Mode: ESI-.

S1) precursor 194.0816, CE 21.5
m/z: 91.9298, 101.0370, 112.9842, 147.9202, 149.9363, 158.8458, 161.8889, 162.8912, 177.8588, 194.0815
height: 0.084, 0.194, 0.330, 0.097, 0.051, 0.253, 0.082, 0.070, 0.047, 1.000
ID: Likely inorganic or metal-containing ion. This scan alone may not settle the call. The spectrum may be mixed. Elutes at 1815 s.

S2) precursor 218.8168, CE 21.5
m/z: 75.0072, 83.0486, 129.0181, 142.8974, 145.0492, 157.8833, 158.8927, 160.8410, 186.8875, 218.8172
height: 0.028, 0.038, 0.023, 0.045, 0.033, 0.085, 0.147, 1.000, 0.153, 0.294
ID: Likely inorganic or metal-containing ion. Elutes at 1815 s.

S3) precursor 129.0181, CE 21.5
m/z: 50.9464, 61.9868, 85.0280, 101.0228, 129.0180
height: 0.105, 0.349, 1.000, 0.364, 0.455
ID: Likely inorganic or metal-containing ion. This scan alone may not settle the call. The spectrum may be mixed. Elutes at 1815 s.

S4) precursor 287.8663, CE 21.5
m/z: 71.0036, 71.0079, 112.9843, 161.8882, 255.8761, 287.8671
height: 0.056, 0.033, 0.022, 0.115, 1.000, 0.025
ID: Likely inorganic or metal-containing ion. This scan alone may not settle the call. Elutes at 1816 s.

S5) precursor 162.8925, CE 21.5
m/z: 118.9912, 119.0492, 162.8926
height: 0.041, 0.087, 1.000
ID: Likely inorganic or metal-containing ion. This scan alone may not settle the call. The spectrum may be mixed. Elutes at 1816 s.

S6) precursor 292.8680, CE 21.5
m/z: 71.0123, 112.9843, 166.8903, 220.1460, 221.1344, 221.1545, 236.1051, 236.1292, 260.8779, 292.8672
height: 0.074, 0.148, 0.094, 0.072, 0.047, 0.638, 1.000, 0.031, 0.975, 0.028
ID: Likely inorganic or metal-containing ion. This scan alone may not settle the call. The spectrum may be mixed. Elutes at 1816 s.

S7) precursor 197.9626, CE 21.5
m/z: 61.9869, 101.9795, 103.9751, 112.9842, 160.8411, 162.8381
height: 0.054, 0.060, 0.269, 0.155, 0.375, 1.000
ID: Likely inorganic or metal-containing ion. The spectrum may be mixed. Elutes at 1817 s.

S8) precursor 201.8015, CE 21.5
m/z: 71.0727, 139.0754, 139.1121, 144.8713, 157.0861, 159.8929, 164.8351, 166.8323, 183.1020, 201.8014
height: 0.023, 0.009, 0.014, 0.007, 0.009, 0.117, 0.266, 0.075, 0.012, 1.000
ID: Likely inorganic or metal-containing ion. Elutes at 1817 s.

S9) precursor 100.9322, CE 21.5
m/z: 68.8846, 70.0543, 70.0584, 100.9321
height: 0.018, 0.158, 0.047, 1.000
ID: Likely inorganic or metal-containing ion. This scan alone may not settle the call. Elutes at 1817 s.

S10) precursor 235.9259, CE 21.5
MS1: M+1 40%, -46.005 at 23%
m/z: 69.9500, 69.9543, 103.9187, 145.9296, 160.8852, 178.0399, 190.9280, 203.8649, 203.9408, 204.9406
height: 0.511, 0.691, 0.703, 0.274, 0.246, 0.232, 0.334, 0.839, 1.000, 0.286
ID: Likely inorganic or metal-containing ion. Elutes at 1817 s.

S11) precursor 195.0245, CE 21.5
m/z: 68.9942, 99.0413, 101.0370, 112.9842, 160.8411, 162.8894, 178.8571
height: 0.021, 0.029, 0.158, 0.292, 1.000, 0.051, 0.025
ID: Likely inorganic or metal-containing ion. The spectrum may be mixed. Elutes at 1817 s.

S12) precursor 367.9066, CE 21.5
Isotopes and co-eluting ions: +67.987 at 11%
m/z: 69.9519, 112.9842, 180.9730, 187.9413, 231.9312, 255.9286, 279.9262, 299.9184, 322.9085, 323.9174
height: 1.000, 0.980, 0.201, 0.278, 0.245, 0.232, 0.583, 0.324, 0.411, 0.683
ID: Likely inorganic or metal-containing ion. Elutes at 1818 s.

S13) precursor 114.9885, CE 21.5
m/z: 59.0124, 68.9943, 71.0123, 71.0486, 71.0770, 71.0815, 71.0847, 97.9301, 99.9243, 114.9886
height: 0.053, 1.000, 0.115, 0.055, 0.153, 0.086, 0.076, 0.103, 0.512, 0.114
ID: Likely inorganic or metal-containing ion. This scan alone may not settle the call. The spectrum may be mixed. Elutes at 1818 s.

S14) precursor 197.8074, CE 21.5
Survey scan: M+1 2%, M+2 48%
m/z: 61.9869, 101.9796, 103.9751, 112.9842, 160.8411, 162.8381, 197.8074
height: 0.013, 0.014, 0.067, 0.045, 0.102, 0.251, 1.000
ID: Likely inorganic or metal-containing ion. Elutes at 1818 s.

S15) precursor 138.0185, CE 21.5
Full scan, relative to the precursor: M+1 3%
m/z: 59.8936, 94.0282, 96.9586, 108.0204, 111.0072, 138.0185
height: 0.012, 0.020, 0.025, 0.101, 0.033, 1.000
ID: Likely inorganic or metal-containing ion. This scan alone may not settle the call. Elutes at 1818 s.

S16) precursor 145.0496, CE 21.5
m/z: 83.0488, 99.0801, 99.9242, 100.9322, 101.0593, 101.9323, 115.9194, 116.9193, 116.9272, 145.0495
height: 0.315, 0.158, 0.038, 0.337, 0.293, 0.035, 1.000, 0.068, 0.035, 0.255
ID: Likely inorganic or metal-containing ion. This scan alone may not settle the call. The spectrum may be mixed. Elutes at 1819 s.

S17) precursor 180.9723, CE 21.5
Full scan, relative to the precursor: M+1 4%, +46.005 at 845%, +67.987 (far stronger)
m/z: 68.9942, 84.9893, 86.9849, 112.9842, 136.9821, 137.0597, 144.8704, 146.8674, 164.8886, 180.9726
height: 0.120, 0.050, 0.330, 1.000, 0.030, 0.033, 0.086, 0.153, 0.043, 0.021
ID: Likely inorganic or metal-containing ion. Elutes at 1819 s.

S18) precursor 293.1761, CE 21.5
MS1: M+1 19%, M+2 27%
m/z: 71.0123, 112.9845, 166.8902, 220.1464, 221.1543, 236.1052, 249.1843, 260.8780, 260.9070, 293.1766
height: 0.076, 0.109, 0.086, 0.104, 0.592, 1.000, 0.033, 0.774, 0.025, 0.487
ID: C17H25O4-; most likely C17H26O4 as [M-H]-. No structure assigned. This scan alone may not settle the call. Elutes at 1819 s.

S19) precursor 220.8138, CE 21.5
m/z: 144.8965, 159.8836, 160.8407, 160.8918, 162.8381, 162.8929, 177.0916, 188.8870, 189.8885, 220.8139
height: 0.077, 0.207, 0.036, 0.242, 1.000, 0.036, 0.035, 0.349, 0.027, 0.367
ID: Likely inorganic or metal-containing ion. The spectrum may be mixed. Elutes at 1819 s.

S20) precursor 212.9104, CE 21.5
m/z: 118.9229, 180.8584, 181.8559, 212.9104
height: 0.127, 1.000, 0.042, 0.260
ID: Likely inorganic or metal-containing ion. The spectrum may be mixed. Elutes at 1819 s.

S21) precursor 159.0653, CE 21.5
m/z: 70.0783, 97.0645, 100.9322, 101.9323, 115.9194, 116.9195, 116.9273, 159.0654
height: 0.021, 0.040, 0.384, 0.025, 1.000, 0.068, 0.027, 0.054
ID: Likely inorganic or metal-containing ion. The spectrum may be mixed. Elutes at 1819 s.

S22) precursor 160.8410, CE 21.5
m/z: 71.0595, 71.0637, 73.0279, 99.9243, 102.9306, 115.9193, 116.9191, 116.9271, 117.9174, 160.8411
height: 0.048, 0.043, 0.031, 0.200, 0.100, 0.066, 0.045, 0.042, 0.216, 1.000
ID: Likely inorganic or metal-containing ion. The spectrum may be mixed. Elutes at 1819 s.

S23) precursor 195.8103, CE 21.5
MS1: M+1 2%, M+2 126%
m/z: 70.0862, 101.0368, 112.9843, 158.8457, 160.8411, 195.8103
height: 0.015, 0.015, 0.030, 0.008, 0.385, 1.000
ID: Likely inorganic or metal-containing ion. Elutes at 1820 s.

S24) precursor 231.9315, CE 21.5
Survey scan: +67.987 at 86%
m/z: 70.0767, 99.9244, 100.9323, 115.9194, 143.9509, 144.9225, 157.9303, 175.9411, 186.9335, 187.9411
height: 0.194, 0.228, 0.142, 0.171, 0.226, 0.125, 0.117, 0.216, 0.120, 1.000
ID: Likely inorganic or metal-containing ion. Elutes at 1820 s.

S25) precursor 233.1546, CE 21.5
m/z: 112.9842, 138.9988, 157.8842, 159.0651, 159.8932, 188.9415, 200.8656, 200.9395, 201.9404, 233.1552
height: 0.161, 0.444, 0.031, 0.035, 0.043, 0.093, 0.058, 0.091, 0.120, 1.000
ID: Tentative composition C15H21O2-. Another ion of the same compound would help confirm this. The spectrum may be mixed. Elutes at 1820 s.

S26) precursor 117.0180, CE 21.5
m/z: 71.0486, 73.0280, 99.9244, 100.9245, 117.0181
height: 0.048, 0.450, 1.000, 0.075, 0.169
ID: Likely inorganic or metal-containing ion. The spectrum may be mixed. Elutes at 1820 s.

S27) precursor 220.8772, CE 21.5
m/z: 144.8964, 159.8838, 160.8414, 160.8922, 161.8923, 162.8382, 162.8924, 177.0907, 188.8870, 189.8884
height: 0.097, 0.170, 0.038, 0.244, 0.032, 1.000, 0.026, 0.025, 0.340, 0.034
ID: Likely inorganic or metal-containing ion. This scan alone may not settle the call. The spectrum may be mixed. Elutes at 1821 s.

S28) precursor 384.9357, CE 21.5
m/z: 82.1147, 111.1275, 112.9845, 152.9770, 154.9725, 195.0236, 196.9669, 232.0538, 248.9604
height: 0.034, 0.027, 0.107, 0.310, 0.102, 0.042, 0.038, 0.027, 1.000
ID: Likely inorganic or metal-containing ion. The spectrum may be mixed. Elutes at 1821 s.

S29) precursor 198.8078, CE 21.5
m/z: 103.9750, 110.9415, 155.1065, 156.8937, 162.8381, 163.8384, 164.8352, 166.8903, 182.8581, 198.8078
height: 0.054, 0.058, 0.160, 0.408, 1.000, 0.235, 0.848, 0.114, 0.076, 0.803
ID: Likely inorganic or metal-containing ion. The spectrum may be mixed. Elutes at 1821 s.

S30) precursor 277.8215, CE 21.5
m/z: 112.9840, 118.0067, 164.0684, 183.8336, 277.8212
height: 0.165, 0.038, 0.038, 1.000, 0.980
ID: Likely inorganic or metal-containing ion. This scan alone may not settle the call. Elutes at 1821 s.

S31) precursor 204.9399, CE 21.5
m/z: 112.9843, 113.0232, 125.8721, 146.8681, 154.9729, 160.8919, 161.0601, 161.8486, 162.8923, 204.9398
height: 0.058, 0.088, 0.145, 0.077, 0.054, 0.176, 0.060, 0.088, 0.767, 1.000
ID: Likely inorganic or metal-containing ion. Elutes at 1821 s.

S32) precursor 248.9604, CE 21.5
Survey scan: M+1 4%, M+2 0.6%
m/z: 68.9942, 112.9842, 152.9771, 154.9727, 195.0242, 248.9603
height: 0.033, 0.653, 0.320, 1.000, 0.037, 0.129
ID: Likely inorganic or metal-containing ion. Elutes at 1821 s.

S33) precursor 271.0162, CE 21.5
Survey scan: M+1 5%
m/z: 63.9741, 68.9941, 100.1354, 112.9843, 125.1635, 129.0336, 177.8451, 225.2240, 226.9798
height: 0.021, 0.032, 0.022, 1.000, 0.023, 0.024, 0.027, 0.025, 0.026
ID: Likely inorganic or metal-containing ion. Elutes at 1822 s.

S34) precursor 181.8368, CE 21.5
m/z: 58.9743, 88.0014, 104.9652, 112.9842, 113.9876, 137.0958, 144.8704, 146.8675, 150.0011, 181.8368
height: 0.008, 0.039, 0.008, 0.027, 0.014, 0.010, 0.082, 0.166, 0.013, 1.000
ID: Likely inorganic or metal-containing ion. Elutes at 1822 s.

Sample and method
Source: Solanum lycopersicum
Instrument: Thermo Q Exactive Plus Orbitrap
Material: roots
Strain: Moneymaker
Method: C30 reversed phase, negative mode
Extract: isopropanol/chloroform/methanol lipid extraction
Treatment: control (no waterlogging)
This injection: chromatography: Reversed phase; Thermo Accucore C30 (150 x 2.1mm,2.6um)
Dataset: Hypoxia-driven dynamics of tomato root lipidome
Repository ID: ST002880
